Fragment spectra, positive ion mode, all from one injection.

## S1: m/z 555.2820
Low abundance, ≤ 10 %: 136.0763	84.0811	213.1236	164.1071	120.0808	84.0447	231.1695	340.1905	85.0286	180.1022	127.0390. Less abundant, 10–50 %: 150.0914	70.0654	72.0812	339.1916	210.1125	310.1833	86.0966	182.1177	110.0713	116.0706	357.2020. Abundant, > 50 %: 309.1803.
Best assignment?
Low-mass fragments fit 116.0706 C5H10NO2+, 86.0966 C5H12N+, 85.0286 C4H5O2+, 84.0811 C5H10N+, 84.0447 C4H6NO+, 72.0812 C4H10N+, 70.0654 C4H8N+. RT = 1.4 min

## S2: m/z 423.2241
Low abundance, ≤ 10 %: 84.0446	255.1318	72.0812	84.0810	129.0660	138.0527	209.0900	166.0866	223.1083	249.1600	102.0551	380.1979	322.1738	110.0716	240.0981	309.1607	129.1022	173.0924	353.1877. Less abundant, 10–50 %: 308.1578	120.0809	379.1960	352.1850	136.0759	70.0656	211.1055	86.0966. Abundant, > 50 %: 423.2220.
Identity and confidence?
Low-mass fragments fit 102.0551 C4H8NO2+, 86.0966 C5H12N+, 84.0810 C5H10N+, 84.0446 C4H6NO+, 72.0812 C4H10N+, 70.0656 C4H8N+. RT = 1.5 min

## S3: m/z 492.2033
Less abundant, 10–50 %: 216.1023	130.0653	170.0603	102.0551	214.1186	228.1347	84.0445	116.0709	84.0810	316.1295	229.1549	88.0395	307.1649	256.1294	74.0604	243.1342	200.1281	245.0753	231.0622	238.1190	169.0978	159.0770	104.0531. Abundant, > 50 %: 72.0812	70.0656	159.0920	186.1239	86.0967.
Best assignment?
Low-mass fragments fit 130.0653 C9H8N+, 116.0709 C5H10NO2+, 102.0551 C4H8NO2+, 88.0395 C3H6NO2+, 86.0967 C5H12N+, 84.0810 C5H10N+, 84.0445 C4H6NO+, 74.0604 C3H8NO+, 72.0812 C4H10N+, 70.0656 C4H8N+. RT = 1.5 min

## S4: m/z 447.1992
Low abundance, ≤ 10 %: 201.1237 [C9H17N2O3+]	203.1030 [C8H15N2O4+]	200.1397	187.1440 [C9H19N2O2+]	159.0915 [C10H11N2+]	316.1140	120.0809	74.0604 [C3H8NO+]	217.1550 [C10H21N2O3+]. Less abundant, 10–50 %: 159.0771 [C6H11N2O3+]	243.1342 [C11H19N2O4+]	187.0718 [C7H11N2O4+]	70.0656 [C4H8N+]	102.0551 [C4H8NO2+]	187.1079 [C8H15N2O3+]	141.0660 [C6H9N2O2+]	132.1021 [C6H14NO2+]	197.1288 [C10H17N2O2+]	84.0447 [C4H6NO+]	84.0811 [C5H10N+]	118.0865 [C5H12NO2+]	231.0978 [C9H15N2O5+]	129.1025 [C6H13N2O+]	215.1395 [C10H19N2O3+]	173.1290 [C8H17N2O2+]	217.0822 [C8H13N2O5+]. Abundant, > 50 %: 86.0967 [C5H12N+]	72.0812 [C4H10N+].
Identity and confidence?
Ion formula probably C19H31N2O10+. This spectrum alone may not be enough to confirm it. RT = 1.5 min

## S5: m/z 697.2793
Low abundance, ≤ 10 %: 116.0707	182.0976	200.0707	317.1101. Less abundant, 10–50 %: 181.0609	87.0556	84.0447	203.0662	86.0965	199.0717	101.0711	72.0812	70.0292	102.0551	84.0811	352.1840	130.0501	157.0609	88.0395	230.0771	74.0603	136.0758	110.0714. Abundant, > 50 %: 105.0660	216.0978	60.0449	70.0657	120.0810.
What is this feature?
Low-mass fragments fit 130.0501 C5H8NO3+, 116.0707 C5H10NO2+, 102.0551 C4H8NO2+, 101.0711 C4H9N2O+, 88.0395 C3H6NO2+, 87.0556 C3H7N2O+, 86.0965 C5H12N+, 84.0811 C5H10N+, 84.0447 C4H6NO+, 74.0603 C3H8NO+, 72.0812 C4H10N+, 70.0657 C4H8N+, 70.0292 C3H4NO+, 60.0449 C2H6NO+. Ranked ion formulas (unconfirmed): C27H45N4O17+ 0.08. RT = 1.5 min

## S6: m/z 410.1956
Low abundance, ≤ 10 %: 275.1025 [C14H15N2O4+]	245.0767 [C9H13N2O6+]	248.1116	137.0794	177.1024 [C10H13N2O+]	220.0970 [C12H14NO3+]	266.1215	84.0810 [C5H10N+]	281.1495 [C14H21N2O4+]	199.0715 [C8H11N2O4+]	293.1128 [C14H17N2O5+]	88.0395 [C3H6NO2+]	153.0662 [C7H9N2O2+]	116.0709 [C5H10NO2+]. Less abundant, 10–50 %: 265.1183 [C13H17N2O4+]	120.0809	84.0446 [C4H6NO+]	166.0865 [C9H12NO2+]	102.0551 [C4H8NO2+]	202.0865 [C12H12NO2+]	217.0822 [C8H13N2O5+]	70.0655 [C4H8N+]	86.0966 [C5H12N+]	181.0609 [C8H9N2O3+]. Abundant, > 50 %: 136.0759 [C8H10NO+]	118.0864 [C5H12NO2+]	72.0812 [C4H10N+]	247.1079 [C13H15N2O3+].
What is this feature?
Ion C19H28N3O7+, likely [M+H]+ of C19H27N3O7; structure open. A better scan would help confirm this. RT = 1.6 min.
Candidates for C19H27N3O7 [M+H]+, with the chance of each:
  Val-Glu-Tyr, CC(C)C(N)C(=O)NC(CCC(=O)O)C(=O)NC(Cc1ccc(O)cc1)C(=O)O, p=11%
  Glu-Val-Tyr, CC(C)C(NC(=O)C(N)CCC(=O)O)C(=O)NC(Cc1ccc(O)cc1)C(=O)O, p=6%
  not listed, p=83%

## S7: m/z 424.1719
Low abundance, ≤ 10 %: 277.1186 [C14H17N2O4+]	259.0919 [C10H15N2O6+]	177.1027 [C10H13N2O+]	130.0501 [C5H8NO3+]	121.0841	74.0605 [C3H8NO+]	167.0814 [C8H11N2O2+]. Less abundant, 10–50 %: 70.0656 [C4H8N+]	310.1375	102.0551 [C4H8NO2+]	213.0861 [C9H13N2O4+]	84.0810 [C5H10N+]	195.0761 [C9H11N2O3+]	110.0715 [C5H8N3+]	72.0812 [C4H10N+]	136.0760 [C8H10NO+]	241.0822 [C10H13N2O5+]	266.1113	213.1230 [C10H17N2O3+]	231.0958	116.0708 [C5H10NO2+]	341.1529	129.0659 [C5H9N2O2+]	233.1650 [C14H21N2O+]. Abundant, > 50 %: 166.0866 [C9H12NO2+]	120.0810	84.0446 [C4H6NO+]	86.0967 [C5H12N+].
Best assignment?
[M+H]+ of C19H25N3O8; a weak lead is Glu-Glu-Phe, NC(CCC(=O)O)C(=O)NC(CCC(=O)O)C(=O)NC(Cc1ccccc1)C(=O)O or something close to it. Likely class: Polypeptides. RT = 1.7 min.
Candidates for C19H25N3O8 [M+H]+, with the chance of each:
  Glu-Glu-Phe, NC(CCC(=O)O)C(=O)NC(CCC(=O)O)C(=O)NC(Cc1ccccc1)C(=O)O, p=63%
  not listed, p=37%

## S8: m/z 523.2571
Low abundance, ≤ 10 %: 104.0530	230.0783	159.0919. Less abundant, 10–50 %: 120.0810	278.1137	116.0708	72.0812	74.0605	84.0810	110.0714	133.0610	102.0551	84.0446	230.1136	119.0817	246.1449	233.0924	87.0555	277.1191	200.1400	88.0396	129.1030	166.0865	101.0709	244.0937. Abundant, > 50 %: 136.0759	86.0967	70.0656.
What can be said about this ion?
Low-mass fragments fit 129.1030 C6H13N2O+, 116.0708 C5H10NO2+, 102.0551 C4H8NO2+, 101.0709 C4H9N2O+, 88.0396 C3H6NO2+, 87.0555 C3H7N2O+, 86.0967 C5H12N+, 84.0810 C5H10N+, 84.0446 C4H6NO+, 74.0605 C3H8NO+, 72.0812 C4H10N+, 70.0656 C4H8N+. RT = 1.7 min

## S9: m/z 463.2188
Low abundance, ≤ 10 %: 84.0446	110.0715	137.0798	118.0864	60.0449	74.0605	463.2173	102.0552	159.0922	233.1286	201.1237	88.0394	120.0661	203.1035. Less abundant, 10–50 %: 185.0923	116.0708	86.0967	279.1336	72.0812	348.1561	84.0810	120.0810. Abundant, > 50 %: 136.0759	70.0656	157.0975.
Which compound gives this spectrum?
Low-mass fragments fit 118.0864 C5H12NO2+, 116.0708 C5H10NO2+, 102.0552 C4H8NO2+, 86.0967 C5H12N+, 84.0810 C5H10N+, 84.0446 C4H6NO+, 74.0605 C3H8NO+, 72.0812 C4H10N+, 70.0656 C4H8N+, 60.0449 C2H6NO+. Ranked ion formulas (unconfirmed): C22H31N4O7+ 0.11. RT = 1.7 min

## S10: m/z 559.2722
Low abundance, ≤ 10 %: 202.0819 [C7H12N3O4+]	84.0446 [C4H6NO+]	324.1189 [C14H18N3O6+]	116.0707 [C5H10NO2+]	110.0715 [C5H8N3+]	218.1217	84.0810 [C5H10N+]	184.0721 [C7H10N3O3+]	102.0551 [C4H8NO2+]	229.1548 [C11H21N2O3+]	87.0556 [C3H7N2O+]	265.1548 [C14H21N2O3+]	181.0972 [C9H13N2O2+]	157.0974 [C7H13N2O2+]	120.0812	185.0560. Less abundant, 10–50 %: 136.0759 [C8H10NO+]	72.0811 [C4H10N+]	230.0775 [C8H12N3O5+]	343.1617	88.0395 [C3H6NO2+]	201.1233 [C9H17N2O3+]	209.0921 [C10H13N2O3+]	295.1651	199.1080 [C9H15N2O3+]. Abundant, > 50 %: 70.0655 [C4H8N+]	217.1187	86.0966 [C5H12N+].
Identity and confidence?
Ion C23H39N6O10+, likely [M+H]+ of C23H38N6O10; structure open. RT = 1.7 min

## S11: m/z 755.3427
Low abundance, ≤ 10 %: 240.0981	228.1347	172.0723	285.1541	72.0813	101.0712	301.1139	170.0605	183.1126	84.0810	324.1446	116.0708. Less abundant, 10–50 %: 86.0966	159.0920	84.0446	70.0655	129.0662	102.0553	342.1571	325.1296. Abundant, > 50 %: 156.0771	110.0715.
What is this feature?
Low-mass fragments fit 102.0553 C4H8NO2+, 101.0712 C4H9N2O+, 86.0966 C5H12N+, 84.0810 C5H10N+, 84.0446 C4H6NO+, 72.0813 C4H10N+, 70.0655 C4H8N+. RT = 1.7 min

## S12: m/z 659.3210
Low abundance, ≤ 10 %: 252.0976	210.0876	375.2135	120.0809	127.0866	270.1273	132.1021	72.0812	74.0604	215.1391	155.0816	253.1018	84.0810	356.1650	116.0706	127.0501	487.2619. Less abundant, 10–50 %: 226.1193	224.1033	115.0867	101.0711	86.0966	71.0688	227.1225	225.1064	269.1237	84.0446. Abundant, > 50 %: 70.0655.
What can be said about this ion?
Low-mass fragments fit 116.0706 C5H10NO2+, 115.0867 C5H11N2O+, 101.0711 C4H9N2O+, 86.0966 C5H12N+, 84.0810 C5H10N+, 84.0446 C4H6NO+, 74.0604 C3H8NO+, 72.0812 C4H10N+, 70.0655 C4H8N+. RT = 1.7 min

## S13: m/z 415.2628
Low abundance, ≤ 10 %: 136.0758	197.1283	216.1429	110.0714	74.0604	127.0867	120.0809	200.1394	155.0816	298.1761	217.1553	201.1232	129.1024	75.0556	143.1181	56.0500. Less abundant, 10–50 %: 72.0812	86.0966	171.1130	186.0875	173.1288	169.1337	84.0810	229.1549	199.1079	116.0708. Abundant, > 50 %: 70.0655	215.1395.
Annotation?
Low-mass fragments fit 116.0708 C5H10NO2+, 86.0966 C5H12N+, 84.0810 C5H10N+, 75.0556 C2H7N2O+, 74.0604 C3H8NO+, 72.0812 C4H10N+, 70.0655 C4H8N+, 56.0500 C3H6N+. Ranked ion formulas (unconfirmed): C21H39N2O4S+ 0.27. RT = 1.8 min

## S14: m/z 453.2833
Low abundance, ≤ 10 %: 129.1025 [C6H13N2O+]	453.2870 [C21H37N6O5+ (precursor)]	102.0553 [C4H8NO2+]	74.0604 [C3H8NO+]	130.0864 [C6H12NO2+]	304.1768 [C15H22N5O2+]	60.0449 [C2H6NO+]	251.1512 [C12H19N4O2+]	87.0555 [C3H7N2O+]	130.0504 [C5H8NO3+]	223.1559	85.0286 [C4H5O2+]. Less abundant, 10–50 %: 110.0714 [C5H8N3+]	70.0655 [C4H8N+]	192.0769 [C9H10N3O2+]	322.1874 [C15H24N5O3+]	84.0810 [C5H10N+]	181.1087 [C8H13N4O+]	72.0811 [C4H10N+]	120.0809	116.0707 [C5H10NO2+]	166.0614 [C7H8N3O2+]	136.0870 [C7H10N3+]	136.0758 [C8H10NO+]	84.0446 [C4H6NO+]	210.1069. Abundant, > 50 %: 209.1037 [C9H13N4O2+]	86.0966 [C5H12N+].
Best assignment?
Ion C21H37N6O5+, likely [M+H]+ of C21H36N6O5; structure open. Likely class: Polypeptides. RT = 1.8 min

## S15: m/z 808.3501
Low abundance, ≤ 10 %: 70.0656 [C4H8N+]	102.0551 [C4H8NO2+]	84.0446 [C4H6NO+]	230.0772	287.0987	227.0665	127.0500 [C5H7N2O2+]	183.1132 [C9H15N2O2+]	69.0703 [C5H9+]	269.0872	185.0560	155.0451 [C6H7N2O3+]	70.0290 [C3H4NO+]	166.0866 [C9H12NO2+]. Less abundant, 10–50 %: 215.1396 [C10H19N2O3+]	172.0722 [C6H10N3O3+]	120.0810	88.0396 [C3H6NO2+]	243.1342	87.0555 [C3H7N2O+]. Abundant, > 50 %: 86.0967 [C5H12N+].
Best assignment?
Ion formula probably C34H50N9O14+. RT = 2.0 min

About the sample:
Sample origin: Mus musculus
Mass spectrometer: Q Exactive
Preparation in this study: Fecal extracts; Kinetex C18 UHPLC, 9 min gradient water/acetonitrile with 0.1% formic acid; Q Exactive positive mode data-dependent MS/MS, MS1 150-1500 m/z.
Material: feces
Strain: C57BL/6N
Method: C18 UHPLC, Q Exactive, positive mode
Data set: Mouse Sleep Disruption Study and Intervation
Tags: Sleep Disruption
